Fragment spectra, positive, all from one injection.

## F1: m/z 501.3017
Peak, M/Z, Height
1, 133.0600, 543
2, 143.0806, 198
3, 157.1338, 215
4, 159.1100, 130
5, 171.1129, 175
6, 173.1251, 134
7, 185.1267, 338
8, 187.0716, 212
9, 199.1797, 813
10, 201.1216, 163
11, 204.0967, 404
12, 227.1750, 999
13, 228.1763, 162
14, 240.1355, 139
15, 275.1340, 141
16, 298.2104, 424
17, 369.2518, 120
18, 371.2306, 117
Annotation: Low-mass fragments fit 157.1338 C8H17N2O+, 143.0806 C6H11N2O2+. Elutes at 113 s.

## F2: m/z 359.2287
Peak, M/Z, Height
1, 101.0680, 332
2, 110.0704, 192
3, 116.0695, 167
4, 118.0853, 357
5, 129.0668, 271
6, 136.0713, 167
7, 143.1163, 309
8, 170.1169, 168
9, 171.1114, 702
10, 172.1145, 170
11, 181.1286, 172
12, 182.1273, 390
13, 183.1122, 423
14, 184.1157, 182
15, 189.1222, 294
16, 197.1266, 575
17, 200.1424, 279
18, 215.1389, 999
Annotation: Tentative composition C16H31N4O5+. The call may need more than this one scan. Estimated probability 0.56. Elutes at 122 s.

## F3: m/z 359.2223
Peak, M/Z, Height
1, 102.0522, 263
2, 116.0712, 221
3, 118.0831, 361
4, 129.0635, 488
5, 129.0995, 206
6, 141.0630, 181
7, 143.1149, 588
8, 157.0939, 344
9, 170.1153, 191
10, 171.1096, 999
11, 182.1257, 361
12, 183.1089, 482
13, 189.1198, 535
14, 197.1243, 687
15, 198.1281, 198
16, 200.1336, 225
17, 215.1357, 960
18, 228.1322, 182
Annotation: Low-mass fragments fit 116.0712 C5H10NO2+. Elutes at 124 s.

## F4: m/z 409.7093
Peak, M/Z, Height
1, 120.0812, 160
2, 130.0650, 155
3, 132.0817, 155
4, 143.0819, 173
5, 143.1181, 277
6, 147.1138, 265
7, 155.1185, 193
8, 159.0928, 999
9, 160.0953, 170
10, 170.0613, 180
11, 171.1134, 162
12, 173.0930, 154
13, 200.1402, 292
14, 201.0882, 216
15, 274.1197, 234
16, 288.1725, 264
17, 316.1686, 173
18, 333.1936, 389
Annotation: Low-mass fragments fit 155.1185 C8H15N2O+, 143.1181 C7H15N2O+, 120.0812 C8H10N+. Elutes at 140 s.

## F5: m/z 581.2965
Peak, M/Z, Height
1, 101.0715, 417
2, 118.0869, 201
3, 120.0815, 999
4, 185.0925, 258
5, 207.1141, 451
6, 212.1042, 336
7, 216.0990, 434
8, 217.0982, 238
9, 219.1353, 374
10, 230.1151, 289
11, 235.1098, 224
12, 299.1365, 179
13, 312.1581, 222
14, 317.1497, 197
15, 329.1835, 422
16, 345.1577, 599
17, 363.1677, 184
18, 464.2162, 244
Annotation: Candidate ion formulas, none certain: C34H42N2NaO5+ 0.10. Low-mass fragments fit 120.0815 C8H10N+, 118.0869 C5H12NO2+, 101.0715 C4H9N2O+. Elutes at 140 s.

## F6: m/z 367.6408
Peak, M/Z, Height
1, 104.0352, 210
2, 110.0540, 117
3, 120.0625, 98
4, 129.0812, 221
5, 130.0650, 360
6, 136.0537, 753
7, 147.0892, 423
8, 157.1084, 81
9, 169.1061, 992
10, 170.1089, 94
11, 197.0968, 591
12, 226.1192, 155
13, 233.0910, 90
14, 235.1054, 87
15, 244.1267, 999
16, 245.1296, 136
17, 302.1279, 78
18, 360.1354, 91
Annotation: Low-mass fragments fit 130.0650 C9H8N+. Elutes at 143 s.

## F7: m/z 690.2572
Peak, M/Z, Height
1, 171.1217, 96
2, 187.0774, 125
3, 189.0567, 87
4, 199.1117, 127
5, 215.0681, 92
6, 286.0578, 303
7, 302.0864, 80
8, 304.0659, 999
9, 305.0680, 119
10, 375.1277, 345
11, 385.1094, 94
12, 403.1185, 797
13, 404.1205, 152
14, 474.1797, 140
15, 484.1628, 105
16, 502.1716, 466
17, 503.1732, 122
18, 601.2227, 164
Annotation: Candidate ion formulas, none certain: C34H44NO12S+ 0.17. Elutes at 143 s.

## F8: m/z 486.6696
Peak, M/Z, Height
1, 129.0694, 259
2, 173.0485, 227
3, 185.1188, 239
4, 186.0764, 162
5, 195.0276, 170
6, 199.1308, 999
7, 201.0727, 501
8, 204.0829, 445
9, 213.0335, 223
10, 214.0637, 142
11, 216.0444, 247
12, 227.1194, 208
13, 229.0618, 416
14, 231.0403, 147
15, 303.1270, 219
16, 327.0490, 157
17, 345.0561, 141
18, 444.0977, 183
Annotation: Low-mass fragments fit 129.0694 C10H9+. Elutes at 145 s.

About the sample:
Source: Homo sapiens
Instrument: maXis
Preparation in this study: C18 reversed-phase LC-MS/MS, positive polarity, maXis instrument.
Clinical group: inflammatory bowel disease
Material: stool
Method: C18 LC-MS/MS, positive mode, maXis
Project: IBD Biobank Stool Samples - C18-LC-MS/MS Positive Polarity
Tags: Human, IBD, Stool
